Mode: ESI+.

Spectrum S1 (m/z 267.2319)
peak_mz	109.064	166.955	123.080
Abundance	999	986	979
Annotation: Composition C17H31O2+; not identified further. This scan alone may not settle the call. The spectrum may be mixed. RT 169 s. Collision energy 30.
Peak formulas, by exact mass: 123.080 C8H11O+ | 109.064 C7H9O+

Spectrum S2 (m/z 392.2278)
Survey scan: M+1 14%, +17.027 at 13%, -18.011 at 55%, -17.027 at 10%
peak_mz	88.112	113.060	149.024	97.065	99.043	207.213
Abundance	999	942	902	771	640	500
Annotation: Tentative composition C18H34NO8+. RT 170 s. Collision energy 30.
Peak formulas, by exact mass: 149.024 C8H5O3+ | 113.060 C6H9O2+ | 99.043 C5H7O2+ | 97.065 C6H9O+ | 88.112 C5H14N+

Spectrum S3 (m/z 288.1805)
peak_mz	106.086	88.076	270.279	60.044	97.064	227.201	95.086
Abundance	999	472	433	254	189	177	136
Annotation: Tentative composition C14H26NO5+. The spectrum may be mixed. RT 170 s. Collision energy 30.
Peak formulas, by exact mass: 106.086 C4H12NO2+ | 97.064 C6H9O+ | 95.086 C7H11+ | 88.076 C4H10NO+ | 60.044 C2H6NO+

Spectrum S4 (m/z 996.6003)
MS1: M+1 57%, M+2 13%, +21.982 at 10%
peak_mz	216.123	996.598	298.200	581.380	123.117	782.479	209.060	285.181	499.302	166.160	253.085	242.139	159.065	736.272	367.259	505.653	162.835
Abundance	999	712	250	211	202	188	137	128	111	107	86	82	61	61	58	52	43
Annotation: Small ions: 159.065 C7H11O4+, 123.117 C9H15+. No confident formula. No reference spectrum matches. RT 171 s. Collision energy 30.

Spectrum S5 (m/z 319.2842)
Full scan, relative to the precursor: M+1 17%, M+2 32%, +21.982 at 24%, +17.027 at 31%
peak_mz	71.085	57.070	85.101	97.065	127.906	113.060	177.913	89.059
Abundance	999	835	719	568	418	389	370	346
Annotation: [M+H]+ of C18H38O4; probably Triethylene Glycol Monododecyl Ether, CCCCCCCCCCCCOCCOCCOCCO or a near isomer. Likely class: Organooxygen compounds. RT 171 s. Collision energy 30.
Possible structures for C18H38O4 [M+H]+ (probability): Triethylene Glycol Monododecyl Ether, CCCCCCCCCCCCOCCOCCOCCO, p=0.73 | other, p=0.27
Peak formulas, by exact mass: 113.060 C6H9O2+ | 97.065 C6H9O+ | 85.101 C6H13+ | 71.085 C5H11+ | 57.070 C4H9+

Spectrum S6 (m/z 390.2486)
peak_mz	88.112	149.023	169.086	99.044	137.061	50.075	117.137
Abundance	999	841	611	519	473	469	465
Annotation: Tentative composition C19H36NO7+. This scan alone may not settle the call. The spectrum may be mixed. RT 170 s. Collision energy 30.
Peak formulas, by exact mass: 169.086 C9H13O3+ | 149.023 C8H5O3+ | 99.044 C5H7O2+ | 88.112 C5H14N+

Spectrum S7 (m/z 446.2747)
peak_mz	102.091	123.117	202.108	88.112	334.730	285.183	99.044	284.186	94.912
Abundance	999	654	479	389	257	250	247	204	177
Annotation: Small ions: 123.117 C9H15+, 102.091 C5H12NO+, 99.044 C5H7O2+, 88.112 C5H14N+. No confident formula. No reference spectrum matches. The spectrum may be mixed. RT 170 s. Collision energy 30.

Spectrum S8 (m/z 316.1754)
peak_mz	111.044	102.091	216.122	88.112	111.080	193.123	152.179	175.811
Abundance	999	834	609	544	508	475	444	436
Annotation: Tentative composition C15H26NO6+. This scan alone may not settle the call. The spectrum may be mixed. RT 169 s. Collision energy 30.
Peak formulas, by exact mass: 216.122 C10H18NO4+ | 111.080 C7H11O+ | 111.044 C6H7O2+ | 102.091 C5H12NO+ | 88.112 C5H14N+

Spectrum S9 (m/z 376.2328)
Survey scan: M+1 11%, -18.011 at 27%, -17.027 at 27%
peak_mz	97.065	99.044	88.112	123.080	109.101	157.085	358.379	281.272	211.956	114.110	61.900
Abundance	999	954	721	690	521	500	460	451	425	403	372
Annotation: Tentative composition C18H34NO7+. This scan alone may not settle the call. RT 170 s. Collision energy 30.
Peak formulas, by exact mass: 157.085 C8H13O3+ | 123.080 C8H11O+ | 109.101 C8H13+ | 99.044 C5H7O2+ | 97.065 C6H9O+ | 88.112 C5H14N+

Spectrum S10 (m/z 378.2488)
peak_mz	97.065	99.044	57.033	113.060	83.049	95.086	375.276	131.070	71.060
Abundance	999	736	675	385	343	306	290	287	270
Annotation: Ion C18H36NO7+, likely [M+NH4]+ of C18H32O7; structure open. The spectrum may be mixed. RT 169 s. Collision energy 30.
Peak formulas, by exact mass: 131.070 C6H11O3+ | 113.060 C6H9O2+ | 99.044 C5H7O2+ | 97.065 C6H9O+ | 95.086 C7H11+ | 83.049 C5H7O+ | 57.033 C3H5O+

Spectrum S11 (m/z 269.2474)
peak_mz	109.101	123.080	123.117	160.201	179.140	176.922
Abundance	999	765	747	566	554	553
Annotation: Tentative composition C17H33O2+. The spectrum may be mixed. RT 171 s. Collision energy 30.
Possible structures for C17H32O2 [M+H]+ (probability): 2,4-Heptadecanedione, CCCCCCCCCCCCCC(=O)CC(C)=O, p=0.10 | 4-[3-(4-hydroxycyclohexyl)pentan-3-yl]cyclohexan-1-ol, CCC(CC)(C1CCC(O)CC1)C1CCC(O)CC1, p=0.05 | other, p=0.85
Peak formulas, by exact mass: 123.117 C9H15+ | 123.080 C8H11O+ | 109.101 C8H13+

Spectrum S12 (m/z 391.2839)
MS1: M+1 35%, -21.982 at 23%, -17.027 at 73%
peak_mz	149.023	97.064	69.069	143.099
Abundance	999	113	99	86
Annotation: Tentative composition C24H39O4+. Likely class: Benzene and substituted derivatives. RT 171 s. Collision energy 30.
Peak formulas, by exact mass: 149.023 C8H5O3+ | 97.064 C6H9O+ | 69.069 C5H9+

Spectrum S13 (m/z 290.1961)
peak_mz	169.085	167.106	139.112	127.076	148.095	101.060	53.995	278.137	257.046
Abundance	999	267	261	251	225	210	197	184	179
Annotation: Tentative composition C14H28NO5+. This scan alone may not settle the call. Some main peaks are unassigned, so the spectrum may be mixed. The spectrum may be mixed. RT 171 s. Collision energy 30.

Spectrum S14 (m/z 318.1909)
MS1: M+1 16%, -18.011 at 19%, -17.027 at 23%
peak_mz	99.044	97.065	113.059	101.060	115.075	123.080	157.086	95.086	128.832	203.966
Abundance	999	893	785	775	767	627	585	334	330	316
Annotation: Tentative composition C15H28NO6+. RT 170 s. Collision energy 30.
Peak formulas, by exact mass: 157.086 C8H13O3+ | 123.080 C8H11O+ | 115.075 C6H11O2+ | 113.059 C6H9O2+ | 101.060 C5H9O2+ | 99.044 C5H7O2+ | 97.065 C6H9O+ | 95.086 C7H11+

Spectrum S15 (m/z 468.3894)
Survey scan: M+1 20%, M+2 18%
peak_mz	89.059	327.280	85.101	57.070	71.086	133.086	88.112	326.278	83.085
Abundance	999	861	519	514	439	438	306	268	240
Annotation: Tentative composition C24H54NO7+. RT 170 s. Collision energy 30.
Peak formulas, by exact mass: 85.101 C6H13+ | 83.085 C6H11+ | 71.086 C5H11+ | 57.070 C4H9+

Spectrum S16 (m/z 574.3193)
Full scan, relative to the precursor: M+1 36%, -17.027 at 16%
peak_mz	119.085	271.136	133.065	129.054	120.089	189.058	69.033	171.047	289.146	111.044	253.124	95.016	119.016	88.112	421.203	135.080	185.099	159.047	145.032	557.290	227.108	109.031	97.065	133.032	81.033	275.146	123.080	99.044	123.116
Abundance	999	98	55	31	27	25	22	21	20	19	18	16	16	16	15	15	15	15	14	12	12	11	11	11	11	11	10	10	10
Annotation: Ranked ion formulas (unconfirmed): C32H48NO6S+ 0.88. Under C32H48NO6S+: fragments: 271.136 C14H23O3S+, 133.065 C9H9O+, 119.085 C9H11+. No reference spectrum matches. RT 170 s. Collision energy 30.

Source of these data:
Instrument: Thermo Orbitrap ID-X Tribrid
Study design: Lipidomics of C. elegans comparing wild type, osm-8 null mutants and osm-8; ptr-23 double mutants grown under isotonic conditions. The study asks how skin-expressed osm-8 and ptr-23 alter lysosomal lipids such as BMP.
Run type: pooled QC
Method: positive mode lipidomics, C18
This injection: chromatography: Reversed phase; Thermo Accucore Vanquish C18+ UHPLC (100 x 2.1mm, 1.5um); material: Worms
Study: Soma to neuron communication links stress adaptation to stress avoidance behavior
